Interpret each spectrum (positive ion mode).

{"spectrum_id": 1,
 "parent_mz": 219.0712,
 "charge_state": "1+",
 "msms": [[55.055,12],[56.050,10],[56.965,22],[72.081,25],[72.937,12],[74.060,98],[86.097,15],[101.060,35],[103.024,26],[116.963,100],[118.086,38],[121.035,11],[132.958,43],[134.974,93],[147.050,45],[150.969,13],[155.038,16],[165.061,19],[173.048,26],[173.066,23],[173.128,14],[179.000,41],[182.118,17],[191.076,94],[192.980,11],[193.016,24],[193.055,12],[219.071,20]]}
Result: Neutral losses: CO to 191.076, CH2O2 to 173.066. No formula scored well. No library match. Elutes at 0.4 min.

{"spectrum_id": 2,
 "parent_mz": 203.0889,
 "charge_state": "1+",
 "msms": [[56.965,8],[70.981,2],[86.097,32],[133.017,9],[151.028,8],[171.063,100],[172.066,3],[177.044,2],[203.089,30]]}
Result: Neutral losses: CH4O to 171.063. No formula scored well. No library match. Elutes at 0.4 min.

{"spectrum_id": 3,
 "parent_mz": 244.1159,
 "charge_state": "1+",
 "msms": [[56.965,2],[70.065,8,"C4H8N+ (loss of C5H11NaO5)"],[84.045,5,"C4H6NO+ (loss of C5H13NaO4)"],[84.081,8,"C5H10N+ (loss of C4H9NaO5)"],[86.060,5,"C4H8NO+ (loss of C5H11NaO4)"],[86.096,6,"C5H12N+ (loss of C4H7NaO5)"],[87.044,6,"C4H7O2+ (loss of C5H12NNaO3)"],[88.076,2,"C4H10NO+ (loss of C5H9NaO4)"],[100.076,9,"C5H10NO+ (loss of C4H9NaO4)"],[101.060,8,"C5H9O2+ (loss of C4H10NNaO3)"],[116.071,4,"C5H10NO2+ (loss of C4H9NaO3)"],[118.086,4,"C5H12NO2+ (loss of C4H7NaO3)"],[126.092,5,"C7H12NO+ (loss of C2H7NaO4)"],[129.103,4],[133.017,2],[146.093,22],[151.028,2],[157.071,16],[158.092,5],[175.082,6],[180.087,6,"C6H14NO5+ (loss of C3H5Na)"],[180.101,2],[184.097,4,"C9H14NO3+ (loss of H5NaO2)"],[196.097,2],[221.033,6],[226.121,4],[239.044,15],[244.116,100,"precursor"]]}
Result: Ion formula probably C9H19NNaO5+. Another ion of the same compound would help confirm this. Elutes at 0.4 min.

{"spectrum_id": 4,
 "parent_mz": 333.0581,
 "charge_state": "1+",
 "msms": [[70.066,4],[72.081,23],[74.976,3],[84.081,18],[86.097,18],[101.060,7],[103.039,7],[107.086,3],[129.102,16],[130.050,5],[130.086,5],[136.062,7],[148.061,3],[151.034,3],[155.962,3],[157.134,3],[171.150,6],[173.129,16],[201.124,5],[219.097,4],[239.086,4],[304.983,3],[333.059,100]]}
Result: By mass alone: 148.061 C5H10NO4+, 136.062 C5H6N5+, 130.050 C5H8NO3+, 129.102 C6H13N2O+, 107.086 C8H11+, 103.039 C4H7O3+, 101.060 C5H9O2+, 86.097 C5H12N+, 84.081 C5H10N+, 72.081 C4H10N+, 70.066 C4H8N+. Often a marker: 136.062 (protonated adenine), 86.097 (leucine or isoleucine immonium), 84.081 (lysine or pipecolate immonium); isomers are possible. No formula scored well. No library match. Elutes at 0.4 min.

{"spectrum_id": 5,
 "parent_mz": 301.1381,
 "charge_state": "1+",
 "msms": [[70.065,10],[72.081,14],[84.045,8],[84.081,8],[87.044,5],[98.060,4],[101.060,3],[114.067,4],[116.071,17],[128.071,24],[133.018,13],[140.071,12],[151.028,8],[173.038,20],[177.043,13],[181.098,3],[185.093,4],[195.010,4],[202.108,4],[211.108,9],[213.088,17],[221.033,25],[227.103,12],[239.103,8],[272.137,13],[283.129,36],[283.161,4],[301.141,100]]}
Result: Neutral losses: H2O to 283.129, C8H13NO5 to 98.060. By mass alone: 140.071 C7H10NO2+, 128.071 C6H10NO2+, 116.071 C5H10NO2+, 114.067 C4H8N3O+, 101.060 C5H9O2+, 98.060 C5H8NO+, 87.044 C4H7O2+, 84.081 C5H10N+, 84.045 C4H6NO+, 72.081 C4H10N+, 70.065 C4H8N+. Often a marker: 84.081 (lysine or pipecolate immonium), 84.045 (glutamate or glutamine fragment), 70.065 (proline immonium); isomers are possible. No formula scored well. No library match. Elutes at 0.4 min.

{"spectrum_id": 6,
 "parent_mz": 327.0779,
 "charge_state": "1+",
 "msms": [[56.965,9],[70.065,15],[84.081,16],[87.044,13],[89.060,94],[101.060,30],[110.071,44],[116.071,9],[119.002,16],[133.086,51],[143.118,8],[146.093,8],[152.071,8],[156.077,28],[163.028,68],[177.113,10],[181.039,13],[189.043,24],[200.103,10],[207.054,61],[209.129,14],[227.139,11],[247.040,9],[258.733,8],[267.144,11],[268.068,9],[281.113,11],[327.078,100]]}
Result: By mass alone: 156.077 C6H10N3O2+, 152.071 C8H10NO2+, 146.093 C5H12N3O2+, 143.118 C7H15N2O+, 116.071 C5H10NO2+, 110.071 C5H8N3+, 101.060 C5H9O2+, 89.060 C4H9O2+, 87.044 C4H7O2+, 84.081 C5H10N+, 70.065 C4H8N+. Often a marker: 110.071 (histidine immonium), 89.060 (polyethylene glycol unit), 84.081 (lysine or pipecolate immonium); isomers are possible. No formula scored well. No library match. Elutes at 0.4 min.

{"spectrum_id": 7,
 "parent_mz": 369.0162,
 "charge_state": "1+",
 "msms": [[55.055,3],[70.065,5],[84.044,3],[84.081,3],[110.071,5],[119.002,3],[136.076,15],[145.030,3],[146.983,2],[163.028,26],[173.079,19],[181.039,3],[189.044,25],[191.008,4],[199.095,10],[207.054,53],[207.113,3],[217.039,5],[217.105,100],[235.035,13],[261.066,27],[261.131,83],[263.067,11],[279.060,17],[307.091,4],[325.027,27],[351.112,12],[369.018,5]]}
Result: Neutral losses: CO2 to 325.027. By mass alone: 136.076 C8H10NO+, 110.071 C5H8N3+, 70.065 C4H8N+. No formula scored well. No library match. Elutes at 0.4 min.

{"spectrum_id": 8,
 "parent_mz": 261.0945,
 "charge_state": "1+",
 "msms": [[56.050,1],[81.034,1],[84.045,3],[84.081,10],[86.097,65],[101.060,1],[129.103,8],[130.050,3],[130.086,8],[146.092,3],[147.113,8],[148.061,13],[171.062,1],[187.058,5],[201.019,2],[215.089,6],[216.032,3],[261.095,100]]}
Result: By mass alone: 130.086 C6H12NO2+, 130.050 C5H8NO3+, 129.103 C6H13N2O+, 86.097 C5H12N+, 84.081 C5H10N+, 84.045 C4H6NO+. Often a marker: 86.097 (leucine or isoleucine immonium), 84.081 (lysine or pipecolate immonium); isomers are possible. No formula scored well. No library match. Elutes at 0.4 min.

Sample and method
Sample origin: Homo sapiens
Instrument: Q Exactive
Study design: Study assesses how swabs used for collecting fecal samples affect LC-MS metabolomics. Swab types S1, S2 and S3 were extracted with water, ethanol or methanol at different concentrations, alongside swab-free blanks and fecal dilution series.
Preparation in this study: Swabs extracted with 100% water, 50% or 90% ethanol, or 50% or 90% methanol; C18 reversed-phase UHPLC, Q Exactive, positive mode LC-MS/MS.
Material: feces
Swab type: S1
Method: C18 RP-UHPLC Q Exactive positive
Extract: 50% ethanol
Dataset: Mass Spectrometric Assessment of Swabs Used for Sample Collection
Tags: Swab, metabolomics, GNPS, feces
